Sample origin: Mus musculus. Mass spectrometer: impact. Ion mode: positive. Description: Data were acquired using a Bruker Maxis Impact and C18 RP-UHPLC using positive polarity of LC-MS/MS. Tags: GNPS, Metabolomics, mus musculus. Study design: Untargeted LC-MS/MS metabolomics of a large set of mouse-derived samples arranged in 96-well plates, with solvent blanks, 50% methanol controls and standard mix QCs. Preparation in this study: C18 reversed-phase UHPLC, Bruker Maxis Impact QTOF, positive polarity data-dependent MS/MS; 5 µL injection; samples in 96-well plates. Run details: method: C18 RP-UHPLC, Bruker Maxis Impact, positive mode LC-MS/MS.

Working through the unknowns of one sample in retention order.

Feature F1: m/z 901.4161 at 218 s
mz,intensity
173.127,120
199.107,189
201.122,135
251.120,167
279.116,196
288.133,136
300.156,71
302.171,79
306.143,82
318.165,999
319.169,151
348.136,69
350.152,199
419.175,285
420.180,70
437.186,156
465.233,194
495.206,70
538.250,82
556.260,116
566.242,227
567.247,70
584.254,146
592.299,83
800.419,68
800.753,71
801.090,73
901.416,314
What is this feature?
Tentative composition C42H61N8O12S+.
Fragment ions: 201.122 = C9H17N2O3+ | 173.127 = C8H17N2O2+

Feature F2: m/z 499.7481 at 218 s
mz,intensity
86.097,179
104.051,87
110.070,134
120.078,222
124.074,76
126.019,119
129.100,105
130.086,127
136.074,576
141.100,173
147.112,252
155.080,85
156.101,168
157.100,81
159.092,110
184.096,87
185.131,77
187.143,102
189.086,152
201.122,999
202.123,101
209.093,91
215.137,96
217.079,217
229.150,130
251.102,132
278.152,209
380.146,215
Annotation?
Low-mass fragments fit 157.100 C12H13+, 130.086 C6H12NO2+, 126.019 C5H4NO3+. No formula scored well. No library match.

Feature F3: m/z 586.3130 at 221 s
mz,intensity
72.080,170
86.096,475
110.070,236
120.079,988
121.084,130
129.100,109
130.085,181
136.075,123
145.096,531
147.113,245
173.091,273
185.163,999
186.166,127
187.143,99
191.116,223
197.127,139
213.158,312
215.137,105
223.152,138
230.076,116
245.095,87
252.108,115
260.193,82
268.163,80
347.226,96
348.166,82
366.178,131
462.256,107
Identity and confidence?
Low-mass fragments fit 120.079 C8H10N+, 86.096 C5H12N+, 72.080 C4H10N+. No formula scored well. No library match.

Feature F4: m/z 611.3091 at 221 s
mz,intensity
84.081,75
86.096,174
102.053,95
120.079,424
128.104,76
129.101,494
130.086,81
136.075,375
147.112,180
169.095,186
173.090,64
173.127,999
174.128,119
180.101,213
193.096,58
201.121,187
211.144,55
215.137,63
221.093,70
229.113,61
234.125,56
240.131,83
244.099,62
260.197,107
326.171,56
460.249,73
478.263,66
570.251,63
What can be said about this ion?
Low-mass fragments fit 102.053 C4H8NO2+, 86.096 C5H12N+, 84.081 C5H10N+. No formula scored well. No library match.

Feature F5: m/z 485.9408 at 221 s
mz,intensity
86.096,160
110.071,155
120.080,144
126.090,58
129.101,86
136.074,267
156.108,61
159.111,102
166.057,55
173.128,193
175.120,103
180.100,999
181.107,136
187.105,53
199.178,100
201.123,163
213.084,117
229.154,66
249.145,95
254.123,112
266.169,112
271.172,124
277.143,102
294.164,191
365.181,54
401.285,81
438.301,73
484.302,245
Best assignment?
Low-mass fragments fit 120.080 C8H10N+, 86.096 C5H12N+. No formula scored well. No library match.

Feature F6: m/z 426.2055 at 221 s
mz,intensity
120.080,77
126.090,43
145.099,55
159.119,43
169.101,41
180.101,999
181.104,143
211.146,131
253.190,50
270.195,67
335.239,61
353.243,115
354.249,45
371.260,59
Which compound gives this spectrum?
Low-mass fragments fit 120.080 C8H10N+. Formula candidates: C20H32N3O5S+ (score 0.10, explains 77%). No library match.

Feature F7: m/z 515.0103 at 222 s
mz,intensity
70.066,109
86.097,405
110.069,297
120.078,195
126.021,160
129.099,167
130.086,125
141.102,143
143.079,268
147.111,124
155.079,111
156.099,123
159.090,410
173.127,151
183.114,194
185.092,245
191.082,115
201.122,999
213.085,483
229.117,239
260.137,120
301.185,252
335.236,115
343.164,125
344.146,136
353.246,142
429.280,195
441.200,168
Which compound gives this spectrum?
Low-mass fragments fit 147.111 C6H15N2O2+, 141.102 C7H13N2O+, 130.086 C6H12NO2+, 86.097 C5H12N+, 70.066 C4H8N+. No formula scored well. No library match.

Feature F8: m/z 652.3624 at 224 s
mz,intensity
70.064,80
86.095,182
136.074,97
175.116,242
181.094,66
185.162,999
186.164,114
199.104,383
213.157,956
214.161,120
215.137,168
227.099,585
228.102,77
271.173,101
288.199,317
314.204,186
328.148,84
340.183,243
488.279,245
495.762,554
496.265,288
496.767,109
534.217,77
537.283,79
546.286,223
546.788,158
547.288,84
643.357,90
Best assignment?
Low-mass fragments fit 86.095 C5H12N+, 70.064 C4H8N+. No formula scored well. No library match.

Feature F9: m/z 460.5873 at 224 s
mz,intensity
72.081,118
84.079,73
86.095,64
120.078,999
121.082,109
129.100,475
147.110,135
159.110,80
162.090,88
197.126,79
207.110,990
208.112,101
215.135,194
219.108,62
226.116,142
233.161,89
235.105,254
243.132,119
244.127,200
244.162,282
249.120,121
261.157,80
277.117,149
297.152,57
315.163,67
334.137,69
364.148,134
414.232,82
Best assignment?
Low-mass fragments fit 147.110 C6H15N2O2+, 86.095 C5H12N+, 84.079 C5H10N+, 72.081 C4H10N+. No formula scored well. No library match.

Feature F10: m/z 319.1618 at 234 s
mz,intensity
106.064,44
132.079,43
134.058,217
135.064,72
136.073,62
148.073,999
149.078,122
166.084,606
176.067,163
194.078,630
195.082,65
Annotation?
Formula candidates: C12H23N4O6+ (score 0.24, explains 94%). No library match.

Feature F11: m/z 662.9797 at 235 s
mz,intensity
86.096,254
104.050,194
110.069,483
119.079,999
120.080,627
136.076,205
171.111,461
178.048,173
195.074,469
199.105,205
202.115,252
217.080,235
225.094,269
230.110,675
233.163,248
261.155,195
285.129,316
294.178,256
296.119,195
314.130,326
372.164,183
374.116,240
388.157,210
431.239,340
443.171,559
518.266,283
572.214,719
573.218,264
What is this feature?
Low-mass fragments fit 120.080 C8H10N+, 104.050 C7H6N+, 86.096 C5H12N+. No formula scored well. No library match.

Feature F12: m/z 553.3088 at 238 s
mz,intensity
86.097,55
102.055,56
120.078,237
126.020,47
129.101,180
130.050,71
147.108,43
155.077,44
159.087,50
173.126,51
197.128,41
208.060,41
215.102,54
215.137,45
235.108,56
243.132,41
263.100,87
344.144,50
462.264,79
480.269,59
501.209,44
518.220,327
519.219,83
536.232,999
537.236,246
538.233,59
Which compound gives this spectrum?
Low-mass fragments fit 102.055 C4H8NO2+, 86.097 C5H12N+. No formula scored well. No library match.

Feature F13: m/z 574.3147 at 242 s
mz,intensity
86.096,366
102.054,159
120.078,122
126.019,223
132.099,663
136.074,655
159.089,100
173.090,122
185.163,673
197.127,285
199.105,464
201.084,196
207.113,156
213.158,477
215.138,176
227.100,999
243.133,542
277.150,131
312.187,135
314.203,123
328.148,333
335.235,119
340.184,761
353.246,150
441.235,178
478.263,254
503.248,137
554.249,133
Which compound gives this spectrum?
Low-mass fragments fit 102.054 C4H8NO2+, 86.096 C5H12N+. No formula scored well. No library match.

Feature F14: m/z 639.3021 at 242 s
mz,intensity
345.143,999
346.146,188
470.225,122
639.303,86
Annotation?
Ion C33H43N4O9+, likely [M+H]+ of C33H42N4O9; structure open.

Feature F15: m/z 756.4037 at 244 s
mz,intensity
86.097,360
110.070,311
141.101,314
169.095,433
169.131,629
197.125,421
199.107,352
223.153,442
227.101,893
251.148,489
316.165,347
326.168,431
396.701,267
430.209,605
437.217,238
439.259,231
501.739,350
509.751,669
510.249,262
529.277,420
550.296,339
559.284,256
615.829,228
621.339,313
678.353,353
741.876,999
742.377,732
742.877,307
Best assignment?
Losses from the precursor: C6H6 to 678.353. Low-mass fragments fit 86.097 C5H12N+. No formula scored well. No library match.

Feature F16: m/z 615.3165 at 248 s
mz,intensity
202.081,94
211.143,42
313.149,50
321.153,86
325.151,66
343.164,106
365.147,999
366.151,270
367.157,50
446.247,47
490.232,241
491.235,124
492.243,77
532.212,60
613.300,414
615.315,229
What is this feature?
[M+Na]+ of C33H44N4O6; best candidate, uncertain: Urobilinogen, CCC1=C(C)C(Cc2[nH]c(Cc3[nH]c(CC4NC(=O)C(C)=C4CC)c(C)c3CCC(=O)O)c(CCC(=O)O)c2C)NC1=O.
Candidates for C33H44N4O6 [M+Na]+, with the chance of each: Urobilinogen, CCC1=C(C)C(Cc2[nH]c(Cc3[nH]c(CC4NC(=O)C(C)=C4CC)c(C)c3CCC(=O)O)c(CCC(=O)O)c2C)NC1=O 0.60 | CCC1=C(C)C(Cc2[nH]c(Cc3[nH]c(CC4NC(=O)C(CC)=C4C)c(C)c3CCC(=O)O)c(CCC(=O)O)c2C)NC1=O 0.05 | not listed 0.35

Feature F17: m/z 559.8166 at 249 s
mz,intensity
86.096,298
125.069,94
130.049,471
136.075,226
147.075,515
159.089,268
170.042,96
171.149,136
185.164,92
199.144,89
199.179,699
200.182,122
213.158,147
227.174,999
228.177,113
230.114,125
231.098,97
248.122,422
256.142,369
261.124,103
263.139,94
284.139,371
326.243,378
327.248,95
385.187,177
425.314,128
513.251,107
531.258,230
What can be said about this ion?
Low-mass fragments fit 171.149 C9H19N2O+, 130.049 C5H8NO3+, 86.096 C5H12N+. No formula scored well. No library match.

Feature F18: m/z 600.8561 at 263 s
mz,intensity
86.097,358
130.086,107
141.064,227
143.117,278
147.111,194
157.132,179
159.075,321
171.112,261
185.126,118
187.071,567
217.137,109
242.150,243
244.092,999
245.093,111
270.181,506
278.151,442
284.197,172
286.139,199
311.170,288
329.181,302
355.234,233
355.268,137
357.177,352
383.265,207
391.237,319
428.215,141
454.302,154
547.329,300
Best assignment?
Low-mass fragments fit 147.111 C6H15N2O2+, 130.086 C6H12NO2+, 86.097 C5H12N+. No formula scored well. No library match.

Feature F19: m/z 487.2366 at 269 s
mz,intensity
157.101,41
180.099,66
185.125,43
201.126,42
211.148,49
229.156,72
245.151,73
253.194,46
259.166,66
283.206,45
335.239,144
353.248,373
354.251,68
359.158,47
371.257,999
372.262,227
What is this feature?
Tentative composition C24H39O8S+. Class: Steroids and steroid derivatives.
Candidates for C24H38O8S [M+H]+, with the chance of each: CC(CCC(=O)O)C1CCC2C3C(OS(=O)(=O)O)CC4CC(=O)CCC4(C)C3CC(O)C12C 0.22 | CC(CCC(=O)O)C1CCC2C3C(O)C=C4CC(OS(=O)(=O)O)CCC4(C)C3CC(O)C12C (in silico) 0.03 | not listed 0.75
Fragment ions: 371.257 = C21H39O3S+ loss of C3O5 | 283.206 = C17H31OS+ | 259.166 = C17H23O2+ | 253.194 = C19H25+ | 245.151 = C16H21O2+ | 229.156 = C16H21O+ | 211.148 = C16H19+ | 201.126 = C14H17O+ | 157.101 = C12H13+
